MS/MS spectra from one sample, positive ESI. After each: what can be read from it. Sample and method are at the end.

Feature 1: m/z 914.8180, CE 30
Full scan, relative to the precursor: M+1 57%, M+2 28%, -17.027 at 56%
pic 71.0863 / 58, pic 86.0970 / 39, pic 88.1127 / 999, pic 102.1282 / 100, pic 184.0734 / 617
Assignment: Low-mass fragments fit 102.1282 C6H16N+, 88.1127 C5H14N+, 71.0863 C5H11+. RT = 1637 s

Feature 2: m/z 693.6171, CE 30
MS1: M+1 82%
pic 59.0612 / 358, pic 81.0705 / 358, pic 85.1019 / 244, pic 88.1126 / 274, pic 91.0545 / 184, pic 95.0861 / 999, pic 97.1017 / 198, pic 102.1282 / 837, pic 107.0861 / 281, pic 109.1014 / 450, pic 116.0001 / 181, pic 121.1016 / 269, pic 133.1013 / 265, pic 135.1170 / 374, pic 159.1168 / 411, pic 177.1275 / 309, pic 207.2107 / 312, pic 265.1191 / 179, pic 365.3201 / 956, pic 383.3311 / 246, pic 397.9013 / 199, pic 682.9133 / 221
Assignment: Low-mass fragments fit 159.1168 C12H15+, 135.1170 C10H15+, 133.1013 C10H13+, 121.1016 C9H13+, 109.1014 C8H13+, 107.0861 C8H11+, 102.1282 C6H16N+, 97.1017 C7H13+, 95.0861 C7H11+, 91.0545 C7H7+, 88.1126 C5H14N+, 85.1019 C6H13+, 81.0705 C6H9+, 59.0612 C2H7N2+. Often a marker: 91.0545 (benzyl or tropylium); isomers are possible. RT = 1631 s

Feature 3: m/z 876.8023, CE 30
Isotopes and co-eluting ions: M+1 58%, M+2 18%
pic 85.1018 / 147 C6H13+, pic 102.1282 / 999, pic 184.0734 / 92
Assignment: Tentative composition C55H106NO6+. RT = 1634 s

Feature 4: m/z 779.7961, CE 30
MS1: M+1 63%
pic 102.1282 / 595 C6H16N+, pic 252.2686 / 104 C17H34N+, pic 264.2685 / 999 C18H34N+, pic 282.2791 / 153 C18H36NO+
Assignment: Likely formula C50H99NO3 ([M+NH4]+, ion C50H103N2O3+). RT = 1631 s

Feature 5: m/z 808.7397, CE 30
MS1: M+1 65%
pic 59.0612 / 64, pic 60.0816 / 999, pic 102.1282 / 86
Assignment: Low-mass fragments fit 102.1282 C6H16N+, 60.0816 C3H10N+. RT = 1637 s

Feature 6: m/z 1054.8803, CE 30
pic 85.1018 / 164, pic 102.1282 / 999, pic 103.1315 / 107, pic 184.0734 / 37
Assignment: Low-mass fragments fit 102.1282 C6H16N+, 85.1018 C6H13+. RT = 1638 s

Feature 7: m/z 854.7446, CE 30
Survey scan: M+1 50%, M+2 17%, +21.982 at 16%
pic 67.0550 / 93 C5H7+, pic 69.0706 / 98 C5H9+, pic 71.0863 / 574 C5H11+, pic 81.0705 / 264 C6H9+, pic 83.0861 / 223 C6H11+, pic 85.1018 / 311 C6H13+, pic 95.0860 / 463 C7H11+, pic 97.1017 / 197 C7H13+, pic 101.0602 / 499 C5H9O2+, pic 109.1015 / 265 C8H13+, pic 111.0444 / 556 C6H7O2+, pic 111.1172 / 92 C8H15+, pic 123.1170 / 173 C9H15+, pic 129.0547 / 752 C6H9O3+, pic 137.1325 / 97 C10H17+, pic 147.0652 / 468 C6H11O4+, pic 185.0809 / 314 C9H13O4+, pic 239.2369 / 151 C16H31O+, pic 441.3210 / 169 C25H45O6+, pic 469.3523 / 110 C27H49O6+, pic 553.4462 / 143 C33H61O6+, pic 579.5349 / 999 C37H71O4+
Assignment: Tentative composition C51H100NO8+. RT = 1634 s

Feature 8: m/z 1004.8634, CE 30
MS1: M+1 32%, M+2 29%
pic 85.1018 / 142 C6H13+, pic 88.1127 / 45, pic 102.1282 / 999, pic 184.0734 / 98
Assignment: Tentative composition C65H114NO6+. RT = 1628 s

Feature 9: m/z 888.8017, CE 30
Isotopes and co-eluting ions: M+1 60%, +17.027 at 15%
pic 71.0863 / 49 C5H11+, pic 88.1126 / 999, pic 102.1282 / 34, pic 184.0734 / 100
Assignment: Tentative composition C56H106NO6+. RT = 1635 s

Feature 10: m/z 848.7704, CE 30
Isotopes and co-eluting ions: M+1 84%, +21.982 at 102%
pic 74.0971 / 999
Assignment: Tentative composition C53H102NO6+. RT = 1637 s

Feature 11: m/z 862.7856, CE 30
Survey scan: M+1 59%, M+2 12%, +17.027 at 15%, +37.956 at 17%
pic 60.0816 / 51, pic 71.0863 / 46 C5H11+, pic 88.1127 / 999
Assignment: Tentative composition C54H104NO6+. RT = 1634 s

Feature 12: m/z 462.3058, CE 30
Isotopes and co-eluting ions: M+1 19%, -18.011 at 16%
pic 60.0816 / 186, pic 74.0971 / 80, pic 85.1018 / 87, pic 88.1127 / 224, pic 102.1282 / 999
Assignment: Low-mass fragments fit 102.1282 C6H16N+, 88.1127 C5H14N+, 85.1018 C6H13+, 74.0971 C4H12N+, 60.0816 C3H10N+. Formula candidates: C23H44NO8+ (score 0.85, explains 86%). RT = 1638 s

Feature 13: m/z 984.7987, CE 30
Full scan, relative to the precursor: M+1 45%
pic 69.0706 / 260 C5H9+, pic 71.0863 / 269 C5H11+, pic 81.0705 / 461 C6H9+, pic 83.0862 / 406 C6H11+, pic 85.1018 / 256 C6H13+, pic 93.0704 / 66 C7H9+, pic 95.0861 / 564 C7H11+, pic 97.1017 / 326 C7H13+, pic 102.1282 / 147 C6H16N+, pic 109.1016 / 361 C8H13+, pic 111.1171 / 181 C8H15+, pic 121.1015 / 124 C9H13+, pic 123.1170 / 204 C9H15+, pic 135.1169 / 196 C10H15+, pic 137.1326 / 101 C10H17+, pic 149.1324 / 73 C11H17+, pic 265.2525 / 207 C18H33O+, pic 267.2685 / 92 C18H35O+, pic 282.2792 / 945 C18H36NO+, pic 310.3104 / 241 C20H40NO+, pic 577.5194 / 281 C37H69O4+, pic 605.5506 / 999 C39H73O4+
Assignment: Likely formula C57H110NO9P ([M+H]+, ion C57H111NO9P+). Class: Glycerophospholipids. RT = 1628 s.
Candidates for C57H110NO9P [M+H]+, with the chance of each: CCCCCCCCC=CCCCCCCCC(=O)OC(COC(=O)CCCCCCCCCCCCCCCCC)COP(=O)(O)OCCNC(=O)CCCCCCCCCCCCCCC: 0.47 | something else: 0.53

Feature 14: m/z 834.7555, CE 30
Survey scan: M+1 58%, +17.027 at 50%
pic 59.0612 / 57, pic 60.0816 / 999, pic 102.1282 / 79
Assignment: Tentative composition C52H100NO6+. This spectrum alone may not be enough to confirm it. RT = 1635 s

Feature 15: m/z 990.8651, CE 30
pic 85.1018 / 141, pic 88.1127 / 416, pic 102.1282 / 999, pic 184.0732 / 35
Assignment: Low-mass fragments fit 102.1282 C6H16N+, 88.1127 C5H14N+, 85.1018 C6H13+. RT = 1628 s

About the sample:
Species: Homo sapiens
Acquired on: Thermo Q Exactive Orbitrap
Study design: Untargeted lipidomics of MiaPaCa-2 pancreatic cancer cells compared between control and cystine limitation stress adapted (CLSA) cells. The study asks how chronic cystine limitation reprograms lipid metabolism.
Strain: MiaPaCa-2
Material: pancreatic cancer cells
Extract: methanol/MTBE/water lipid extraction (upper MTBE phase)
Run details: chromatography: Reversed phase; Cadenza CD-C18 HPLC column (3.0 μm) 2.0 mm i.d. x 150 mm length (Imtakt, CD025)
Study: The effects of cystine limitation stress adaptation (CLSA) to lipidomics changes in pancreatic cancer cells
